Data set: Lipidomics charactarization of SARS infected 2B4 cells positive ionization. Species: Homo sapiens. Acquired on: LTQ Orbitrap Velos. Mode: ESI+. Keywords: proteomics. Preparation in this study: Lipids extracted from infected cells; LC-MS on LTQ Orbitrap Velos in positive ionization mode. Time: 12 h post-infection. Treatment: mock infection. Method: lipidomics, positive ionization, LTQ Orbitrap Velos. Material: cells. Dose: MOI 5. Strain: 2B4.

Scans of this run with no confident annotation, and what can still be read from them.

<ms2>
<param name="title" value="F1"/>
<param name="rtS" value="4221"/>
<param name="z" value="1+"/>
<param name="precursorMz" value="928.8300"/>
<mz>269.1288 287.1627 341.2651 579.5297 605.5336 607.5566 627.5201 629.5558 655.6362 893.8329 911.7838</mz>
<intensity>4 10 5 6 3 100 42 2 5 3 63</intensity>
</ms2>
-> Tentative composition C59H110NO6+.
Annotated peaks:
  m/z 287.1627 C18H23O3+
  m/z 341.2651 C20H37O4+
  m/z 579.5297 C37H71O4+
  m/z 607.5566 C39H75O4+
  m/z 655.6362 C45H83O2+

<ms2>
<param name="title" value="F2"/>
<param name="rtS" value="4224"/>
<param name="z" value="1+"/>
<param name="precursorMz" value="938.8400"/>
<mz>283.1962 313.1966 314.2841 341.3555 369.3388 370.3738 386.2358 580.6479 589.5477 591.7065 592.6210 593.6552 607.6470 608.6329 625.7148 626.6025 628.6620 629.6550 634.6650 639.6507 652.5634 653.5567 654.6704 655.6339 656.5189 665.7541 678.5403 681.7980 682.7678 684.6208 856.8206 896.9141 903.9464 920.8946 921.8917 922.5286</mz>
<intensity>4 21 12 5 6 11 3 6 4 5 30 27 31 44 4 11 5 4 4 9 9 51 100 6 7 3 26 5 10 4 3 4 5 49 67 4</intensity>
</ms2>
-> Tentative composition C61H110NO5+. What was isolated is the M+2 isotope of that ion.

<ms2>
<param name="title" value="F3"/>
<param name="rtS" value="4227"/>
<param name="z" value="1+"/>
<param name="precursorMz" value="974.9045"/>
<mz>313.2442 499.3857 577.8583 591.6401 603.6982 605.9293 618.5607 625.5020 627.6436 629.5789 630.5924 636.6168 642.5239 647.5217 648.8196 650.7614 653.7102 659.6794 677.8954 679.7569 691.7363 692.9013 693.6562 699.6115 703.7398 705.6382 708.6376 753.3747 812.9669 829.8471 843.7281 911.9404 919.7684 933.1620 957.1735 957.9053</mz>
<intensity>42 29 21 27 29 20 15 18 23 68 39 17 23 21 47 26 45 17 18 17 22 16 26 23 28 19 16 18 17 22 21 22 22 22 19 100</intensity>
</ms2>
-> Tentative composition C62H120NO6+.

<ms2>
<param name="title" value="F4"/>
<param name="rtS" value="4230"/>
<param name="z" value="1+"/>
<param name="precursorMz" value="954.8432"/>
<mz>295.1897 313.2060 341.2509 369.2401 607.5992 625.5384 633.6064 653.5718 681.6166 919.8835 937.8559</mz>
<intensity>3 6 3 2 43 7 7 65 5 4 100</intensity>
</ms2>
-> Ion formula C61H112NO6+; adduct and structure open. Class: Glycerolipids.
Annotated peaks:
  m/z 607.5992 C40H79O3+
  m/z 625.5384 C38H73O6+
  m/z 653.5718 C40H77O6+
  m/z 681.6166 C46H81O3+

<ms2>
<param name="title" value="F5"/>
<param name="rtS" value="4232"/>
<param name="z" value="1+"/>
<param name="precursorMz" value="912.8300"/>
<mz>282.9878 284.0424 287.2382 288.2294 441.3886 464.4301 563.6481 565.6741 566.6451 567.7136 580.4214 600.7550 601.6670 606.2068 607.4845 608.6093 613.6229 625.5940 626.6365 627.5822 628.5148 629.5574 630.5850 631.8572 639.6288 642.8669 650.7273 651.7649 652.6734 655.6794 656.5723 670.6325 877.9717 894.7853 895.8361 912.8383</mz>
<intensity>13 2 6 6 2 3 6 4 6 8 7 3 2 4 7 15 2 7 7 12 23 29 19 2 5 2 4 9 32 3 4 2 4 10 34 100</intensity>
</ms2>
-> Tentative composition C59H110NO5+. This scan alone may not settle the call.
Annotated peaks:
  m/z 287.2382 C20H31O+
  m/z 288.2294 C19H30NO+
  m/z 441.3886 C27H53O4+
  m/z 563.6481 C40H83+
  m/z 601.6670 C43H85+
  m/z 608.6093 C43H78N+
  m/z 613.6229 C43H81O+
  m/z 625.5940 C43H77O2+
  m/z 626.6365 C40H84NO3+
  m/z 627.5822 C39H79O5+
  m/z 630.5850 C41H76NO3+
  m/z 639.6288 C41H83O4+
  m/z 652.6734 C46H86N+
  m/z 655.6794 C46H87O+
  m/z 670.6325 C41H84NO5+
  m/z 912.8383 C59H110NO5+ (precursor)

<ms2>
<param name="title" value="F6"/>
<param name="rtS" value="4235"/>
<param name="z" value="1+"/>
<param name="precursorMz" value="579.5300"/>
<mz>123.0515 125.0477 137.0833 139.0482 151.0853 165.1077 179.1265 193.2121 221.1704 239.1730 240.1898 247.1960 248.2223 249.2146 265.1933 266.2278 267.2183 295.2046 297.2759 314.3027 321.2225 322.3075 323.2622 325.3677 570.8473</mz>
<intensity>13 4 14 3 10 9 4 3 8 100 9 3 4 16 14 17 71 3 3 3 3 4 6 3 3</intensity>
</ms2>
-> Ion formula C37H71O4+; adduct and structure open. This scan alone may not settle the call.

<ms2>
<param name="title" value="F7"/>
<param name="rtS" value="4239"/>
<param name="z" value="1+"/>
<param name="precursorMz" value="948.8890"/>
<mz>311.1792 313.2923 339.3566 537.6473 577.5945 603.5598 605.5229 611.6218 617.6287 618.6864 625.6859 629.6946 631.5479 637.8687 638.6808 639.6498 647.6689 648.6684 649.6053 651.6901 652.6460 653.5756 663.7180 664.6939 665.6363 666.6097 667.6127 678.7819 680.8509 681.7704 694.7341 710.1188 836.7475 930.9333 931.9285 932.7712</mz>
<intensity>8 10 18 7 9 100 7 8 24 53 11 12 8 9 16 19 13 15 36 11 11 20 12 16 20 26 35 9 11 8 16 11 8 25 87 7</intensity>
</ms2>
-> Tentative composition C60H118NO6+. Class: Glycerolipids.
Annotated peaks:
  m/z 577.5945 C39H77O2+
  m/z 603.5598 C36H75O6+
  m/z 618.6864 C43H88N+
  m/z 629.6946 C45H89+
  m/z 638.6808 C42H88NO2+
  m/z 647.6689 C44H87O2+
  m/z 648.6684 C43H86NO2+
  m/z 649.6053 C42H81O4+
  m/z 653.5756 C40H77O6+
  m/z 664.6939 C44H90NO2+
  m/z 665.6363 C43H85O4+

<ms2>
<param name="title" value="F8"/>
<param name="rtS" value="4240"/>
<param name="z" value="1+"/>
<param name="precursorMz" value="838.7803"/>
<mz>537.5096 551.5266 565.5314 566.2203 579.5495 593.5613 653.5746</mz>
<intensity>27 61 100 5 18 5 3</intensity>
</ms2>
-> Ion formula C52H104NO6+; adduct and structure open.

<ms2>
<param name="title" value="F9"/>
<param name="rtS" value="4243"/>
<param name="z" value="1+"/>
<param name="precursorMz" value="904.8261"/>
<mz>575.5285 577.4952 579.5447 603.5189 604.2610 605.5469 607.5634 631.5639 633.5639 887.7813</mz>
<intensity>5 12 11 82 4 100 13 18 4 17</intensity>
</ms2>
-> Tentative composition C57H110NO6+. This scan alone may not settle the call.
Annotated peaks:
  m/z 575.5285 C34H71O6+
  m/z 605.5469 C39H73O4+
  m/z 607.5634 C39H75O4+
  m/z 631.5639 C41H75O4+

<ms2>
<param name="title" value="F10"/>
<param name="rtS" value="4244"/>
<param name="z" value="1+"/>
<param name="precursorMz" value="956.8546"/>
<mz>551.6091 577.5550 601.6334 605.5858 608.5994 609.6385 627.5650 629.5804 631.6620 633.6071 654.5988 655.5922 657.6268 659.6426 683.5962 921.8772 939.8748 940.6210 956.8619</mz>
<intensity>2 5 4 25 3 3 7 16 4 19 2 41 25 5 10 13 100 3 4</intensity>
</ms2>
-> Tentative composition C61H114NO6+.
Annotated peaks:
  m/z 577.5550 C38H73O3+
  m/z 605.5858 C40H77O3+
  m/z 627.5650 C42H75O3+
  m/z 629.5804 C42H77O3+
  m/z 655.5922 C44H79O3+
  m/z 683.5962 C45H79O4+
  m/z 956.8619 C61H114NO6+ (precursor)

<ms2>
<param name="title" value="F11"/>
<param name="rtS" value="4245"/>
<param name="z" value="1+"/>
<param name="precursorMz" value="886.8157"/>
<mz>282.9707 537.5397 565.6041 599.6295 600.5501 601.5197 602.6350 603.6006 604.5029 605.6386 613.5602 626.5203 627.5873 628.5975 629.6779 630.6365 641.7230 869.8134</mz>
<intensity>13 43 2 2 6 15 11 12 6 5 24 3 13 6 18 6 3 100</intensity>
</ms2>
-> Tentative composition C57H108NO5+.
Annotated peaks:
  m/z 537.5397 C39H69+
  m/z 600.5501 C36H74NO5+
  m/z 601.5197 C39H69O4+
  m/z 603.6006 C41H79O2+
  m/z 627.5873 C39H79O5+
  m/z 628.5975 C42H78NO2+

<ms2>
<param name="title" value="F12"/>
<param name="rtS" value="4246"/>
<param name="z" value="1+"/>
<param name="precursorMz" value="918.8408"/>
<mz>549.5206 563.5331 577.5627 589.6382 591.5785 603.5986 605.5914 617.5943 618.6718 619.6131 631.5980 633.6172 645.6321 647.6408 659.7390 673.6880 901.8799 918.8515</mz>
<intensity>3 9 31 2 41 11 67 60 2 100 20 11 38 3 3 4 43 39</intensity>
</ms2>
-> Tentative composition C58H112NO6+.

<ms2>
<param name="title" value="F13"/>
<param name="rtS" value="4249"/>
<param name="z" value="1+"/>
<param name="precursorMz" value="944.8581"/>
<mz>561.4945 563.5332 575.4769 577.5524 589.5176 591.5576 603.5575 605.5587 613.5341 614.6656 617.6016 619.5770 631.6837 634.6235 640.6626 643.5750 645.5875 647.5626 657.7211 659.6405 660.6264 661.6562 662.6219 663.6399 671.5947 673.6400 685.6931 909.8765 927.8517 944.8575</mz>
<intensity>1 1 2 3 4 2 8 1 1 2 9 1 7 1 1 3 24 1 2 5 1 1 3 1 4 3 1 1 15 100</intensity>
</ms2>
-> Tentative composition C60H114NO6+.
Annotated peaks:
  m/z 563.5332 C37H71O3+
  m/z 577.5524 C38H73O3+
  m/z 589.5176 C38H69O4+
  m/z 603.5575 C36H75O6+
  m/z 613.5341 C37H73O6+
  m/z 647.5626 C41H75O5+
  m/z 657.7211 C47H93+
  m/z 671.5947 C44H79O4+
  m/z 673.6400 C45H85O3+
  m/z 944.8575 C60H114NO6+ (precursor)

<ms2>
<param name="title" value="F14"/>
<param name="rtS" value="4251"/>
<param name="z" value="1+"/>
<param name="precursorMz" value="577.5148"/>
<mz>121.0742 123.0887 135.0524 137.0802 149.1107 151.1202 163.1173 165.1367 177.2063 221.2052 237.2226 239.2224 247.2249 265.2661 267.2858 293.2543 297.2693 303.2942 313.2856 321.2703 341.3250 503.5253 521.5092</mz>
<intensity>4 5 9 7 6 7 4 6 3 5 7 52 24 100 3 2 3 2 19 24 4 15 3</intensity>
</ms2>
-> Ion formula C37H69O4+; adduct and structure open. This scan alone may not settle the call.

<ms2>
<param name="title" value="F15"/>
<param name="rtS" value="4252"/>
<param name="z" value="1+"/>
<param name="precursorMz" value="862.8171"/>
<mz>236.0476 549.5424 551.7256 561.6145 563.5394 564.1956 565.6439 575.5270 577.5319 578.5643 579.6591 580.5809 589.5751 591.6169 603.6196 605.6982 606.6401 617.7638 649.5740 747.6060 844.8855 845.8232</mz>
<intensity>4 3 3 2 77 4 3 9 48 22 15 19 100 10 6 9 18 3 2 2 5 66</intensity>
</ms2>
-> Tentative composition C55H108NO5+. Class: Glycerolipids. This scan alone may not settle the call.
Annotated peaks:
  m/z 563.5394 C37H71O3+
  m/z 605.6982 C43H89+

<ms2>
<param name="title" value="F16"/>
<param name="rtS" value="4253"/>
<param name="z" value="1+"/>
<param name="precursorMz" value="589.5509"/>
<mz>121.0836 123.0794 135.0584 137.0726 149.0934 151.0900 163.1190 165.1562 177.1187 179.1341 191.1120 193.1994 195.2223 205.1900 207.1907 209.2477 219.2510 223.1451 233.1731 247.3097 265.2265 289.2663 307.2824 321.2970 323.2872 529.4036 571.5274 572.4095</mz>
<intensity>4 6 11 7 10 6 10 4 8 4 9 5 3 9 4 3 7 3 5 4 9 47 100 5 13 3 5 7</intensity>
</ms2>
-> Tentative composition C39H73O3+. This scan alone may not settle the call. Some main peaks are unassigned, so the spectrum may be mixed.
